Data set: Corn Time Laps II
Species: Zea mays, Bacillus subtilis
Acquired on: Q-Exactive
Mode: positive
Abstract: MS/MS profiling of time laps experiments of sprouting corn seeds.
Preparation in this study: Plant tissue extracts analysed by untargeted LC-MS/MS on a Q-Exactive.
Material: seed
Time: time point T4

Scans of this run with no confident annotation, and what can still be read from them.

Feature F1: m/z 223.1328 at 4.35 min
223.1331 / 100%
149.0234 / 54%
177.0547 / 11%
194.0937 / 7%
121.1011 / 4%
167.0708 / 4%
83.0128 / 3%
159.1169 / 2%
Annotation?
Likely formula C13H18O3 ([M+H]+, ion C13H19O3+).

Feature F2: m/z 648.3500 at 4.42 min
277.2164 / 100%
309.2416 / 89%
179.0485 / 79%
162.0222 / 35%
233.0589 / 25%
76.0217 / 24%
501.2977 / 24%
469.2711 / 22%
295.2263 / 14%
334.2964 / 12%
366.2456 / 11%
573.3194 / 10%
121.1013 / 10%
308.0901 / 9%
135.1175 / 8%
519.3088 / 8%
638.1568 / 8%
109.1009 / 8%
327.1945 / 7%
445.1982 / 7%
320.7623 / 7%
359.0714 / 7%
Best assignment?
Candidate ion formulas, none certain: C34H54N3O5S2+ 0.09. Losses from the precursor: C2H5NO2 to 573.3194. Low-mass fragments fit 135.1175 C10H15+, 121.1013 C9H13+, 109.1009 C8H13+.

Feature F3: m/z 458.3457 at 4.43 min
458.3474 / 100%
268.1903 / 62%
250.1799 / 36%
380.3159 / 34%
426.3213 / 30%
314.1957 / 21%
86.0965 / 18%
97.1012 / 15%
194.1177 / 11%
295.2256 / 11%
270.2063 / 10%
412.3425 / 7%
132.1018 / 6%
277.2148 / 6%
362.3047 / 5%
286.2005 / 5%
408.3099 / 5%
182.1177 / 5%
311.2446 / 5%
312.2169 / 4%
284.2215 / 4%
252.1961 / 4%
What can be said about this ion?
Candidate ion formulas, none certain: C25H48NO6+ 0.68. If right, neutral C25H47NO6, [M+H]+. Under C25H48NO6+: peaks explained: 426.3213 C24H44NO5+, 412.3425 C24H46NO4+, 408.3099 C24H42NO4+, 380.3159 C23H42NO3+, 362.3047 C23H40NO2+, 314.1957 C16H28NO5+, 312.2169 C17H30NO4+, 295.2256 C18H31O3+, 286.2005 C15H28NO4+, 284.2215 C16H30NO3+, 270.2063 C15H28NO3+, 268.1903 C15H26NO3+, 252.1961 C15H26NO2+, 250.1799 C15H24NO2+, 194.1177 C11H16NO2+, 182.1177 C10H16NO2+, 132.1018 C6H14NO2+, 97.1012 C7H13+, 86.0965 C5H12N+. Losses from the precursor: CH4O to 426.3213.
